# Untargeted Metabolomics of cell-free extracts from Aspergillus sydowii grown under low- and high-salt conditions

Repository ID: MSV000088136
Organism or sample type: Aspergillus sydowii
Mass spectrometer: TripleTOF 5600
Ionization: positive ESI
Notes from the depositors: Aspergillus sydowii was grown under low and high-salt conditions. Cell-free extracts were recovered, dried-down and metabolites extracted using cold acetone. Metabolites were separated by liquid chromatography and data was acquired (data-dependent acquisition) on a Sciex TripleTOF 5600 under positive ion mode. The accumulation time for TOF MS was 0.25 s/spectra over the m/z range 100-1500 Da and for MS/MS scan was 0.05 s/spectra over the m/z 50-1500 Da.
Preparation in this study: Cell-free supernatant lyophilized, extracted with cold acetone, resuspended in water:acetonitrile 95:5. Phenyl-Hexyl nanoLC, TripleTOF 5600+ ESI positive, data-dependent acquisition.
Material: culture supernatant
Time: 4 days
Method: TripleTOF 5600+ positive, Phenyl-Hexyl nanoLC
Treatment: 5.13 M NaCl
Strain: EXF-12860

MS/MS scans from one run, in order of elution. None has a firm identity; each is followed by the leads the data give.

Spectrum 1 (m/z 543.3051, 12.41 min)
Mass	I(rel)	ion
87.043	148	C4H7O2+
89.060	649	C4H9O2+
99.043	195	C5H7O2+
111.043	171	C6H7O2+
125.060	130	C7H9O2+
131.071	139	C6H11O3+
133.086	999	C6H13O3+
155.070	658	C8H11O3+
173.082	286	C8H13O4+
177.112	392	C8H17O4+
195.123	178	C8H19O5+
199.095	162	C10H15O4+
239.150	179	C10H23O6+
243.120	212	C19H15+
261.134	161	C12H21O6+
287.149	310	C14H23O6+
305.160	326	C14H25O7+
331.176	184
349.185	177	C16H29O8+
411.225	183	C18H35O10+
455.257	189
499.282	249
Result: Likely formula C24H46O13 ([M+H]+, ion C24H47O13+). (p = 0.77)

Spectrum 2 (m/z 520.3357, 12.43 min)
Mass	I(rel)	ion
87.044	15
89.060	226	C4H9O2+ (piece *CCOCCO)
131.071	26
133.086	544	C6H13O3+ (piece *CCOCCOCCO)
175.097	34
177.112	369	C8H17O4+ (piece *CCOCCOCCOCCO)
219.121	16
221.138	102	C10H21O5+ (piece *CCOCCOCCOCCOCCO)
265.164	65	C12H25O6+ (piece *CCOCCOCCOCCOCCOCCO)
281.048	15
282.052	17
283.180	20
309.194	57
327.206	22
353.214	35
371.230	37
397.242	19
415.256	54	C18H39O10+ (piece *OCCOCCOCCOCCOCCOCCOCCOCCOCCO)
459.285	91	C20H43O11+ (piece *OCCOCCOCCOCCOCCOCCOCCOCCOCCOCCO)
474.208	11
503.310	999	C22H47O12+ (NH3 lost)
520.335	234	C22H50NO12+ (precursor)
Result: [M+NH4]+ of C22H46O12, probably undecaethylene glycol, OCCOCCOCCOCCOCCOCCOCCOCCOCCOCCOCCO. (p = 0.85).
Possible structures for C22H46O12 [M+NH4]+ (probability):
undecaethylene glycol, OCCOCCOCCOCCOCCOCCOCCOCCOCCOCCOCCO (0.85)
none of these (0.15)

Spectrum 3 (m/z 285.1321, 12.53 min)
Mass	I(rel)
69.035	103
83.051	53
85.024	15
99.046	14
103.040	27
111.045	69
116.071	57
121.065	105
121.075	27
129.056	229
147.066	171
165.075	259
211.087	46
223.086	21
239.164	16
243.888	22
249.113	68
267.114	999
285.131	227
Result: Ion formula probably C14H21O6+. This scan alone may not settle the call.

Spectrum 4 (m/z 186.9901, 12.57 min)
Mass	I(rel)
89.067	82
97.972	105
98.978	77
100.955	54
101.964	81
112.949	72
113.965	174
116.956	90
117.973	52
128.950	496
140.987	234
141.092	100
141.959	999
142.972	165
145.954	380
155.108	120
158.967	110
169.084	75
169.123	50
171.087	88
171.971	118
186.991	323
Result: Reads as inorganic or metal-containing ion. (p = 0.80)

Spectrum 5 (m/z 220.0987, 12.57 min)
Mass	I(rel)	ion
56.053	36
71.058	11
102.050	46
104.054	264	C4H10NS+
126.093	58	C7H12NO+ (C2H6O2S lost)
133.032	224	C5H9O2S+ (C4H9NO lost)
135.087	58
150.059	999	C5H12NO2S+ (C4H6O lost)
158.971	25
162.132	25
172.094	496
174.097	303
177.987	17
202.018	74
202.087	249
202.100	46
204.145	51
204.155	19
205.164	389
208.038	19
220.098	671	C9H18NO3S+ (precursor)
Result: [M+H]+ of C9H17NO3S; a weak lead is Met-C4:0, CCCC(=O)NC(CCSC)C(=O)O or something close to it. Likely class: Carboxylic acids and derivatives. (p = 0.68).
Possible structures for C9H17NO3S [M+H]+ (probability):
Met-C4:0, CCCC(=O)NC(CCSC)C(=O)O (0.31)
none of these (0.69)

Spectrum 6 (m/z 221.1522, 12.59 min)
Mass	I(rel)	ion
83.085	115	C6H11+
109.101	53	C8H13+
111.071	93
119.082	55
137.094	250
151.076	216	C9H11O2+ (C5H10 lost)
151.104	46
153.092	265	C9H13O2+ (C5H8 lost)
161.135	72	C12H17+ (C2H4O2 lost)
163.105	112
165.090	565	C10H13O2+ (C4H8 lost)
173.104	116
173.114	50
175.148	431	C13H19+ (CH2O2 lost)
179.106	135	C11H15O2+ (C3H6 lost)
193.160	999	C13H21O+ (CO lost)
203.017	54
203.102	108
203.147	178
205.055	54
206.156	81
206.177	54
Result: Likely formula C14H20O2 ([M+H]+, ion C14H21O2+). (p = 0.83).
Possible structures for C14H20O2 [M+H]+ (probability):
2,6-Di-tert-butyl-1,4-benzoquinone, CC(C)(C)C1=CC(=O)C=C(C(C)(C)C)C1=O (0.13)
3,5-Di-tert-butyl-o-benzoquinone, CC(C)(C)C1=CC(=O)C(=O)C(C(C)(C)C)=C1 (0.09)
CC(C)(C)C1=CC(=O)C(C(C)(C)C)=CC1=O (0.05)
none of these (0.73)

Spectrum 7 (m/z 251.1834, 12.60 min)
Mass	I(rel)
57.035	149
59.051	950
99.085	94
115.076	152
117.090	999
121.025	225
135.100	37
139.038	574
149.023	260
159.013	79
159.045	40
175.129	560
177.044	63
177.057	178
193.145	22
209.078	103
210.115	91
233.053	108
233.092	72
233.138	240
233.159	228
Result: [M+H]+ of C12H26O5; best candidate, uncertain: Tetrapropylene glycol, CC(O)COC(C)COC(C)COC(C)CO.

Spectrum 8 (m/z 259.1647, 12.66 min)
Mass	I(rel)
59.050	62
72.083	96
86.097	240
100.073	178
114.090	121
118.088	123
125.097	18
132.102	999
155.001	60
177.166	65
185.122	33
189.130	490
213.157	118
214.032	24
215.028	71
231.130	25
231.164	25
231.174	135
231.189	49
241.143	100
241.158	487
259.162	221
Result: Ion formula probably C12H23N2O4+.

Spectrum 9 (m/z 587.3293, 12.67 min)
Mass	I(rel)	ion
87.045	179	C4H7O2+
89.060	575	C4H9O2+
99.043	129	C5H7O2+
111.042	127
125.061	123	C7H9O2+
133.085	999	C6H13O3+
137.060	110	C8H9O2+
155.069	653	C8H11O3+
173.081	141	C8H13O4+
175.096	171	C8H15O4+
177.111	361	C8H17O4+
195.123	115	C8H19O5+
199.101	152
239.156	122
243.124	165	C12H19O5+
261.134	148	C12H21O6+
287.152	291	C14H23O6+
305.158	144	C14H25O7+
349.192	161
393.228	102
543.309	239
587.331	855	C26H51O14+ (precursor)
Result: Ion formula probably C26H51O14+. (p = 0.73)

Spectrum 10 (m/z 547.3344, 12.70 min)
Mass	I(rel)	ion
87.043	54	C4H7O2+
89.060	703	C4H9O2+
117.089	15
131.075	73
133.086	999	C6H13O3+
135.098	11
161.112	15
175.098	55	C8H15O4+
177.111	471	C8H17O4+
219.131	41
221.137	101	C10H21O5+
265.159	41	C19H21O+
265.176	17
283.184	12
309.197	36
415.246	38
503.316	52
547.330	177	C24H51O13+ (precursor)
Result: [M+H]+ of C24H50O13; best candidate, uncertain: dodecaethylene glycol, OCCOCCOCCOCCOCCOCCOCCOCCOCCOCCOCCOCCO. Likely class: Organooxygen compounds. (p = 0.70).
Possible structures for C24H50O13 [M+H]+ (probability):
dodecaethylene glycol, OCCOCCOCCOCCOCCOCCOCCOCCOCCOCCOCCOCCO (0.70)
none of these (0.30)

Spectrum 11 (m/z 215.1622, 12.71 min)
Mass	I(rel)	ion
71.050	47	C4H7O+
73.063	24
89.061	86
99.116	21
109.100	155	C8H13+
123.071	61
127.110	999	C8H15O+ (C4H8O2 lost)
133.110	32
137.055	24
139.111	65	C9H15O+ (C3H8O2 lost)
142.006	25
155.072	77
157.017	34
157.032	36
157.080	34
169.089	89
169.119	27
197.039	39
197.070	58
197.088	39
197.120	77
215.160	384
Result: Ion formula probably C12H23O3+. This scan alone may not settle the call. (p = 0.69)

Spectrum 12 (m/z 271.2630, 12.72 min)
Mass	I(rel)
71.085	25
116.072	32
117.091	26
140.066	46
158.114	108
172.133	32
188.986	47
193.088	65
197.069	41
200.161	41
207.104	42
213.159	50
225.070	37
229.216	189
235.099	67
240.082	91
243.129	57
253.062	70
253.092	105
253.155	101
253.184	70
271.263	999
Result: Ion formula probably C17H35O2+.

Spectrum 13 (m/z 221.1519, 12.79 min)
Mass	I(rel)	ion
57.072	50
111.081	37	C7H11O+
121.066	43	C8H9O+
133.103	39
135.082	27	C9H11O+ (C5H10O lost)
135.110	41
137.097	117	C9H13O+ (C5H8O lost)
151.074	19	C9H11O2+ (C5H10 lost)
151.109	24
153.094	92
161.094	45
165.058	20
165.091	195	C10H13O2+ (C4H8 lost)
175.026	52
175.147	150	C13H19+ (CH2O2 lost)
193.160	325	C13H21O+ (CO lost)
203.027	25
203.075	45
203.145	118	C14H19O+ (H2O lost)
206.167	45
213.164	40
221.153	999	C14H21O2+ (precursor)
Result: Likely formula C14H20O2 ([M+H]+, ion C14H21O2+). (p = 0.85).
Possible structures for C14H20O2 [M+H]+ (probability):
2,6-Di-tert-butyl-1,4-benzoquinone, CC(C)(C)C1=CC(=O)C=C(C(C)(C)C)C1=O (0.13)
3,5-Di-tert-butyl-o-benzoquinone, CC(C)(C)C1=CC(=O)C(=O)C(C(C)(C)C)=C1 (0.09)
CC(C)(C)C1=CC(=O)C(C(C)(C)C)=CC1=O (0.05)
none of these (0.73)

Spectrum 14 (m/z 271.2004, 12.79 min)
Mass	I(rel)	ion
86.096	22
140.144	65	C9H18N+
158.118	445	C8H16NO2+
168.139	30
185.154	16
185.169	90
208.081	23
213.160	999	C11H21N2O2+ (C3H6O lost)
225.049	23
225.200	12
229.213	30
229.226	15
253.107	25
271.198	241
Result: Likely formula C14H26N2O3 ([M+H]+, ion C14H27N2O3+). (p = 0.84)

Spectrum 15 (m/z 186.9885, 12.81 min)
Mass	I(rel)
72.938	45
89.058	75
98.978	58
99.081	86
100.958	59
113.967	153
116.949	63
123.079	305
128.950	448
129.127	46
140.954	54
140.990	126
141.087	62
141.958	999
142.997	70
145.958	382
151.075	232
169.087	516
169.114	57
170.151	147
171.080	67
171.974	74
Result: Reads as inorganic or metal-containing ion. (p = 0.80)

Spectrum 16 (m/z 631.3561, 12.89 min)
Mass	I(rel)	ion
87.045	196	C4H7O2+
89.060	650	C4H9O2+
99.044	157	C5H7O2+
111.044	101	C6H7O2+
125.060	134	C7H9O2+
131.071	123	C6H11O3+
133.085	999	C6H13O3+
137.057	134
155.071	601	C8H11O3+
173.080	333	C8H13O4+
175.098	137	C8H15O4+
177.111	484	C8H17O4+
195.125	160	C8H19O5+
199.098	152	C10H15O4+
217.105	119	C10H17O5+
239.146	151	C17H19O+
261.130	128	C19H17O+
287.152	220	C14H23O6+
305.159	129	C14H25O7+
331.181	162
349.191	168
587.354	124
Result: Likely formula C28H54O15 ([M+H]+, ion C28H55O15+). (p = 0.73).
Possible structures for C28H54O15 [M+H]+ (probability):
OCCOCCOCCOCCOCCOCCOC1COC2C(OCCOCCOCCOCCOCCO)COC12 (in silico) (0.05)
O=C(O)CCCCC(=O)OCCOCCOCCOCCOCCOCCOCCOCCOCCOCCOCCO (0.04)
O=C(CCCCC(=O)OCCOCCOCCOCCOCCOCCO)OCCOCCOCCOCCOCCO (in silico) (0.03)
none of these (0.88)

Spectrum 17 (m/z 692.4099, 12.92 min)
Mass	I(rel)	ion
89.061	284	C4H9O2+
89.066	55
129.051	66
133.090	999
155.071	437	C8H11O3+
173.080	354	C8H13O4+
177.111	564	C8H17O4+
177.123	117
217.113	43
261.138	189
261.158	47
305.152	460	C21H21O2+
327.204	159	C14H31O8+
375.206	57
629.294	73
629.344	73	C28H53O15+ (C2H9NO lost)
631.319	147
631.359	110	C28H55O15+ (C2H7NO lost)
675.386	388	C30H59O16+ (NH3 lost)
675.411	228
692.402	462	C30H62NO16+ (precursor)
692.417	462
Result: Ion formula probably C30H62NO16+. This scan alone may not settle the call. (p = 0.87)

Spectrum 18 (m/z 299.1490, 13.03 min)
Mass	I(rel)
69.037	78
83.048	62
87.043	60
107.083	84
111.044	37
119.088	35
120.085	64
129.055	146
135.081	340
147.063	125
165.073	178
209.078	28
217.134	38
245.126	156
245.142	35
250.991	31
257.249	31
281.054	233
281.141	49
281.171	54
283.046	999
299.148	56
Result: Ion formula probably C15H23O6+. This scan alone may not settle the call. Much of the strong signal is not assigned to this ion.

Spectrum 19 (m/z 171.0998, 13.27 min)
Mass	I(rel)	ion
55.021	15
55.056	165
67.056	39
69.034	23
69.072	28
79.054	37
81.072	44	C6H9+ (C3H6O3 lost)
83.050	25
83.086	202	C6H11+ (C3H4O3 lost)
91.055	12
93.069	27
97.101	703	C7H13+ (C2H2O3 lost)
101.095	17
107.085	139	C8H11+ (CH2O2 + H2O lost)
117.070	12
125.096	999	C8H13O+ (CH2O2 lost)
135.080	94	C9H11O+ (2 H2O lost)
143.107	51	C8H15O2+ (CO lost)
153.090	85	C9H13O2+ (H2O lost)
153.126	12
171.102	790	C9H15O3+ (precursor)
Result: Ion formula probably C9H15O3+. This scan alone may not settle the call. (p = 0.77)

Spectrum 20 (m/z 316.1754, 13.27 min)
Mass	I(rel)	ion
61.029	28
69.034	92	C4H5O+
85.028	82	C4H5O2+
87.038	16
87.049	41
99.045	44	C5H7O2+
103.037	18
107.088	46
111.046	116	C6H7O2+
119.085	92	C9H11+
129.056	420	C6H9O3+
135.080	999	C9H11O+
147.066	332	C6H11O4+
165.076	791	C6H13O5+
199.110	12
208.034	64
216.121	26
228.072	13
257.246	43
299.147	571	C15H23O6+ (NH3 lost)
Result: Likely formula C15H22O6 ([M+NH4]+, ion C15H26NO6+). (p = 0.86).
Possible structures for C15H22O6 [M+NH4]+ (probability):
Cc1ccc(C2OC(CO)C(O)C(C(O)CO)O2)cc1C (0.18)
Cc1ccc(C2OCC(O)C(C(O)C(O)CO)O2)c(C)c1 (0.05)
none of these (0.77)

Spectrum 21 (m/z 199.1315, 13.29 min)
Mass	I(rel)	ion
67.058	12
69.036	36
69.072	251
83.085	20
83.091	42
97.101	249	C7H13+
107.087	96	C8H11+ (C3H8O3 lost)
111.116	999	C8H15+ (C3H4O3 lost)
125.095	379	C8H13O+ (C3H6O2 lost)
135.081	136	C9H11O+ (C2H8O2 lost)
135.093	25
153.090	132	C9H13O2+ (C2H6O lost)
153.107	40
153.121	35
155.072	89	C8H11O3+ (C3H8 lost)
157.978	13
169.087	37
171.135	84
181.133	67
Result: Composition C11H19O3+; not identified further. This scan alone may not settle the call. (p = 0.97)

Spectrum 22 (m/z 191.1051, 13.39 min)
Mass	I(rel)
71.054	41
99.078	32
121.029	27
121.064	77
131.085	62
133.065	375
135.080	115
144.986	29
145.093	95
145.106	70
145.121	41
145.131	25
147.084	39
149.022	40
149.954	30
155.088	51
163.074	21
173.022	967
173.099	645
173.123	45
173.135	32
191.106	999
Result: Ion formula probably C12H15O2+. This ion alone may not settle the call.
